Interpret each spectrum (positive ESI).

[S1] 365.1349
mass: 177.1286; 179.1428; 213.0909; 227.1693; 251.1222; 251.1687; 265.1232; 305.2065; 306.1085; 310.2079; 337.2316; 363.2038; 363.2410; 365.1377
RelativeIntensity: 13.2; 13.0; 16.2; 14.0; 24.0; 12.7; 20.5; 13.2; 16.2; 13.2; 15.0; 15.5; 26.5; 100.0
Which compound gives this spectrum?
Ion formula probably C20H22NaO5+. Another ion of the same compound would help confirm this. RT 5.9 min.

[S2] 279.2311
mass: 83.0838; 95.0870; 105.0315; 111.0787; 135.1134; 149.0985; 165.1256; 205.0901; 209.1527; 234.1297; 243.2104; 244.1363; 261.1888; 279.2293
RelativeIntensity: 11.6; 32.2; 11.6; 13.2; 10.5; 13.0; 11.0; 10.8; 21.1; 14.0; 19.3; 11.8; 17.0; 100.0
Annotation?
Ion C18H31O2+, likely [M+H]+ of C18H30O2; structure open. RT 5.9 min.

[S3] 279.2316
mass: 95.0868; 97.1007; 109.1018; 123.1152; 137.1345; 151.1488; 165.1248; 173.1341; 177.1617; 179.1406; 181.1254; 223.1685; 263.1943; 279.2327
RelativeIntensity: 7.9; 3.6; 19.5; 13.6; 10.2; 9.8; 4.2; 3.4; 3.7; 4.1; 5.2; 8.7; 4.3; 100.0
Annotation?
The ion is C18H31O2+. RT 5.9 min.

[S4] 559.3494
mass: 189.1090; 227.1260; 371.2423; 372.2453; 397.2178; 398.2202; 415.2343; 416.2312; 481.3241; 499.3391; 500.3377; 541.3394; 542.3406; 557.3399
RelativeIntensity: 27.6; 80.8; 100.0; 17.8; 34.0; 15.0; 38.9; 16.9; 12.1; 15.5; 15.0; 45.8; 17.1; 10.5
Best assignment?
Ion formula probably C29H51O10+. RT 6.4 min.
Peak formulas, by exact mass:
- 541.3394: C29H49O9+
- 415.2343: C21H35O8+
- 371.2423: C20H35O6+
- 227.1260: C12H19O4+

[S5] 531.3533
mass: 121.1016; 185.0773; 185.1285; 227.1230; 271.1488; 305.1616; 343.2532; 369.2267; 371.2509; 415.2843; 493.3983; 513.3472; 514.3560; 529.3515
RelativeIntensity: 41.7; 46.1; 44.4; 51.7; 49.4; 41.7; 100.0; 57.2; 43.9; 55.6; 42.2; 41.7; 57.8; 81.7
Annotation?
By mass alone: 121.1016 C9H13+. RT 6.4 min.

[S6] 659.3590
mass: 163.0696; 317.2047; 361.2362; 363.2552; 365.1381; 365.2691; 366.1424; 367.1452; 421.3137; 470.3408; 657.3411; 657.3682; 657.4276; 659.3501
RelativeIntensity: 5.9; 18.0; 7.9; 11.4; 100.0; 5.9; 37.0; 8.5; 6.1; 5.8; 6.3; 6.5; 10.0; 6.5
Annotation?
Ion formula probably C41H47N4O4+. Confidence 0.58. RT 6.2 min.
Peak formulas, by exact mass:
- 365.1381: C23H17N4O+

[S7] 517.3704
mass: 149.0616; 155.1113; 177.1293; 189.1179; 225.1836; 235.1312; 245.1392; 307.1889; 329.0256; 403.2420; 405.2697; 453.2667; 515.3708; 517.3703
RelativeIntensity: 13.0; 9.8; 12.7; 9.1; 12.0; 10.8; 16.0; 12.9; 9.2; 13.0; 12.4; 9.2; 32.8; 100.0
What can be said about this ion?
Ion formula probably C26H54NaO8+. Another ion of the same compound would help confirm this. RT 6.4 min.

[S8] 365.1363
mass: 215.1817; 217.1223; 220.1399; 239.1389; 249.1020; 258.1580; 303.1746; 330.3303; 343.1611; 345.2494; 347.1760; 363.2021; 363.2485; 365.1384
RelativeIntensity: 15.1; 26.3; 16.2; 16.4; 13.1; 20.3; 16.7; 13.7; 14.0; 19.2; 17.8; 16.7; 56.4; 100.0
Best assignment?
Ion formula probably C20H22NaO5+. Another ion of the same compound would help confirm this. Some main peaks are unassigned, so the spectrum may be mixed. RT 5.9 min.

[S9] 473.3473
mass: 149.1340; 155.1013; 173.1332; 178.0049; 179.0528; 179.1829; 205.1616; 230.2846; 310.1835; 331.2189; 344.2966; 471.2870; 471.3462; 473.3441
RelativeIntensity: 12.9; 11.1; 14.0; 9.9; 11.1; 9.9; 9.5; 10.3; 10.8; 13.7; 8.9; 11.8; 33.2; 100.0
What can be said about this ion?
Ion formula probably C26H49O7+. A better scan would help confirm this. RT 6.4 min.

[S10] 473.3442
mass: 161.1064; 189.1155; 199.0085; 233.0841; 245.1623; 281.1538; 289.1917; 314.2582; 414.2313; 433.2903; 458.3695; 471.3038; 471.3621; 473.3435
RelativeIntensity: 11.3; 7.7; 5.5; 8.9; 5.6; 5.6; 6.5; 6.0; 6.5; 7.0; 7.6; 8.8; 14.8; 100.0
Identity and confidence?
Ion formula probably C26H49O7+. A better scan would help confirm this. RT 6.4 min.

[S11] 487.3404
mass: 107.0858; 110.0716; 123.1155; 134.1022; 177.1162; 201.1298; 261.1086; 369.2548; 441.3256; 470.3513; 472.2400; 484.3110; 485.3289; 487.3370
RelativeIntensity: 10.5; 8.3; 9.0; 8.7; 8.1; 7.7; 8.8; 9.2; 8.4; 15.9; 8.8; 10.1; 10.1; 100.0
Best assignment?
Ion formula probably C30H47O5+. A better scan would help confirm this. RT 6.3 min.

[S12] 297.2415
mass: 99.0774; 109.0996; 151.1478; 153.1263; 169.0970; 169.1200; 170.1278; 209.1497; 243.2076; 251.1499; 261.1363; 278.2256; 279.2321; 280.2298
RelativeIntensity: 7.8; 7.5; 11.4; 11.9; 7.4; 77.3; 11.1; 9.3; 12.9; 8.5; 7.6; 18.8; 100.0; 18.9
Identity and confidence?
Ion C18H33O3+, likely [M+H]+ of C18H32O3; structure open. Confidence 0.87. RT 6.4 min.
Peak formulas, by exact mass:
- 279.2321: C18H31O2+
- 153.1263: C10H17O+
- 151.1478: C11H19+

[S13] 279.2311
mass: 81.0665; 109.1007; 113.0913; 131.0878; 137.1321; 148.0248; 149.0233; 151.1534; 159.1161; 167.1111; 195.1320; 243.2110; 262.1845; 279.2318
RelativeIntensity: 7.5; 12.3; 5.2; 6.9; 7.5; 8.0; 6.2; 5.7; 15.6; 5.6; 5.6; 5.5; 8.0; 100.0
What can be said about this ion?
Ion C18H31O2+, likely [M+H]+ of C18H30O2; structure open. RT 5.9 min.

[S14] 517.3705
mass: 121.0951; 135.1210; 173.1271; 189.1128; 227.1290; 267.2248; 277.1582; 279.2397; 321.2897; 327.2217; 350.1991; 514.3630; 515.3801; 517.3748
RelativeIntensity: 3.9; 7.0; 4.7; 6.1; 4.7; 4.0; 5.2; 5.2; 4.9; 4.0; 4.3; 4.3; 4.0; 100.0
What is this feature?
Ion formula probably C26H54NaO8+. Another ion of the same compound would help confirm this. RT 6.4 min.

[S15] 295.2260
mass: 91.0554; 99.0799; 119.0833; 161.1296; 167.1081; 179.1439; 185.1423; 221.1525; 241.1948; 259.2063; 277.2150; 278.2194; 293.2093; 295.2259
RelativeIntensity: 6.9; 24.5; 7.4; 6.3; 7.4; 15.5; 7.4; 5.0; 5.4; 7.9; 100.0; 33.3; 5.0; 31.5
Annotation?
Ion C18H31O3+, likely [M+H]+ of C18H30O3; structure open. Confidence 0.90. RT 6.1 min.
Peak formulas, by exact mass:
- 295.2259: C18H31O3+ precursor
- 277.2150: C18H29O2+
- 259.2063: C18H27O+
- 241.1948: C18H25+
- 221.1525: C14H21O2+
- 179.1439: C12H19O+
- 99.0799: C6H11O+
- 91.0554: C7H7+

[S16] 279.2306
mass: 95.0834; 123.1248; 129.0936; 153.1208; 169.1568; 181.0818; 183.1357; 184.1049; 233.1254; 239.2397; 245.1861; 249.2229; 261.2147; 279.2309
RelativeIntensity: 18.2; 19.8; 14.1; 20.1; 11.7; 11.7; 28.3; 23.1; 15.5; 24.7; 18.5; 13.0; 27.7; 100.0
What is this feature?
Ion formula probably C18H31O2+. A better scan would help confirm this. Some main peaks are unassigned, so the spectrum may be mixed. RT 6.4 min.

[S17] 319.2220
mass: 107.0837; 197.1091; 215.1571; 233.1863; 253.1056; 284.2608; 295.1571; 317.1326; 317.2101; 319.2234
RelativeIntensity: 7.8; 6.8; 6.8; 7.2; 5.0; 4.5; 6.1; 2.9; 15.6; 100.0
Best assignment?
Ion formula probably C18H32NaO3+. A better scan would help confirm this. RT 6.4 min.

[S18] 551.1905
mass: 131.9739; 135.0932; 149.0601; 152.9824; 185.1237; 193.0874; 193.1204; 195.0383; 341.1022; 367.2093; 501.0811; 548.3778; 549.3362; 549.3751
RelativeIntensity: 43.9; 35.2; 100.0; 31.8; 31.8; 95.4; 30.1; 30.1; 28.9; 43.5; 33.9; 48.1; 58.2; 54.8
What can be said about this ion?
The ion is C30H31O10+. A better scan would help confirm this. Some main peaks are unassigned, so the spectrum may be mixed. RT 6.1 min.

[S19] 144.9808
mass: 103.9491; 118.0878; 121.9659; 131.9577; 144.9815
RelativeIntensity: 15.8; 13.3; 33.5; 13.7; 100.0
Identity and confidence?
Ion formula probably C2H7ClO3P+. RT 6.4 min.

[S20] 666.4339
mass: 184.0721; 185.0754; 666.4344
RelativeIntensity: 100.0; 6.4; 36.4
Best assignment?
Likely the lipid PC 25:1;O2 (C33H64NO10P, [M+H]+). Confidence 0.83. RT 6.4 min.
Peak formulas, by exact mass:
- 666.4344: C33H65NO10P+ precursor
- 184.0721: C5H15NO4P+

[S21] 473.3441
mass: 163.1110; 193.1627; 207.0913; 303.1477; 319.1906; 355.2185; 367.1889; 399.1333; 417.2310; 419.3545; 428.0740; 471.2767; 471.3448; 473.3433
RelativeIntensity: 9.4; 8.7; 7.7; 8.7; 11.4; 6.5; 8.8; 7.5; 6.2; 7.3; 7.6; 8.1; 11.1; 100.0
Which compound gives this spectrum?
Ion formula probably C26H49O7+. A better scan would help confirm this. RT 6.3 min.

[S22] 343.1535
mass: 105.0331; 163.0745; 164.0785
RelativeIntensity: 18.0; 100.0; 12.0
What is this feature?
[M+H]+ of C20H22O5; best candidate, uncertain: Di(propylene glycol) dibenzoate, CC(COCC(C)OC(=O)c1ccccc1)OC(=O)c1ccccc1. Likely class: Benzene and substituted derivatives. Confidence 0.61. RT 6.0 min.
Peak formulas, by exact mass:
- 163.0745: C10H11O2+
- 105.0331: C7H5O+
Possible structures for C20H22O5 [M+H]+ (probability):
- Di(propylene glycol) dibenzoate, CC(COCC(C)OC(=O)c1ccccc1)OC(=O)c1ccccc1: 0.61
- 2-(2-benzoyloxypropoxy)propyl benzoate, CC(COC(=O)c1ccccc1)OCC(C)OC(=O)c1ccccc1: 0.11
- 3-(3-benzoyloxypropoxy)propyl benzoate, O=C(OCCCOCCCOC(=O)c1ccccc1)c1ccccc1: 0.10
- 2-(1-benzoyloxypropan-2-yloxy)propyl benzoate, CC(COC(=O)c1ccccc1)OC(C)COC(=O)c1ccccc1: 0.09
- something else: 0.09

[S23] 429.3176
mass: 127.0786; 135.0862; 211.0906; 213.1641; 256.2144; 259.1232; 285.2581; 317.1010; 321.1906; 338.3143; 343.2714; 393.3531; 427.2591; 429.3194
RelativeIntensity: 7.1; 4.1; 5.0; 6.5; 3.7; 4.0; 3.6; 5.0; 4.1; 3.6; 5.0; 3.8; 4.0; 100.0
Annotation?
Ion formula probably C22H46NaO6+. Another ion of the same compound would help confirm this. RT 6.4 min.

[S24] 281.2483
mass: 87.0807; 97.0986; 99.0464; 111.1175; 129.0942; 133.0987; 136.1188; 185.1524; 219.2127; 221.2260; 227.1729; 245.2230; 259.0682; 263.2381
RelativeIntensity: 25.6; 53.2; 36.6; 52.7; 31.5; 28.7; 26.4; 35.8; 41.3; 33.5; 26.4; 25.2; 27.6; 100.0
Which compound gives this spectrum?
A weak lead: FA 18:2, C18H32O2, [M+H]+. RT 6.2 min.

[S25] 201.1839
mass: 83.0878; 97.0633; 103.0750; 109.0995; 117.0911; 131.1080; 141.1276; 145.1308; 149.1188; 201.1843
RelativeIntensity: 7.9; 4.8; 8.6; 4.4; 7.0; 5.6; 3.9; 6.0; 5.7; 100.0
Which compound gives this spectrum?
The ion is C12H25O2+. A better scan would help confirm this. RT 6.3 min.

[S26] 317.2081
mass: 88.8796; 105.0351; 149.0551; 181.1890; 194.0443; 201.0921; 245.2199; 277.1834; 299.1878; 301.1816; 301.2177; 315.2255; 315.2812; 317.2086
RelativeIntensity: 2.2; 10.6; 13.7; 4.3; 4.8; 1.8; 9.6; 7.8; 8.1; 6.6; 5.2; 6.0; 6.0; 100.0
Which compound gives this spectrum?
Ion formula probably C20H29O3+. A better scan would help confirm this. RT 6.1 min.

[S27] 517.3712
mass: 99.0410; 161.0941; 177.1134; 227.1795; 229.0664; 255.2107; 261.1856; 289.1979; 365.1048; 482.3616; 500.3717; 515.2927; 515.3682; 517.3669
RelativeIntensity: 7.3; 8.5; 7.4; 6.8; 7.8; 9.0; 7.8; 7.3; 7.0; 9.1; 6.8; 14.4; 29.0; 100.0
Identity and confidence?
Ion formula probably C26H54NaO8+. Another ion of the same compound would help confirm this. RT 6.4 min.

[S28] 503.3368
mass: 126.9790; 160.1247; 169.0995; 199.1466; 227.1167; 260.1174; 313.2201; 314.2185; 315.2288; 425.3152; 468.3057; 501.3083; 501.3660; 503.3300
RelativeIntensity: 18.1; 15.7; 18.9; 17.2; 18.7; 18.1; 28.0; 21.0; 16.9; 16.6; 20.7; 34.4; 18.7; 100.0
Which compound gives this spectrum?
Ion formula probably C28H48NaO6+. Another ion of the same compound would help confirm this. RT 6.1 min.

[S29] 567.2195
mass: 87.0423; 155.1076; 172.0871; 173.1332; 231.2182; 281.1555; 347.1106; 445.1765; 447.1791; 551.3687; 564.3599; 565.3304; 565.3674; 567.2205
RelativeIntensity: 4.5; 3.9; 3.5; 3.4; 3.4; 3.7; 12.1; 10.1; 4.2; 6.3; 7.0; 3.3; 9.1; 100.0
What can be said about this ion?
Ion formula probably C29H36NaO10+. RT 6.4 min.

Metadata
MS platform: maXis
Run type: blank
Title: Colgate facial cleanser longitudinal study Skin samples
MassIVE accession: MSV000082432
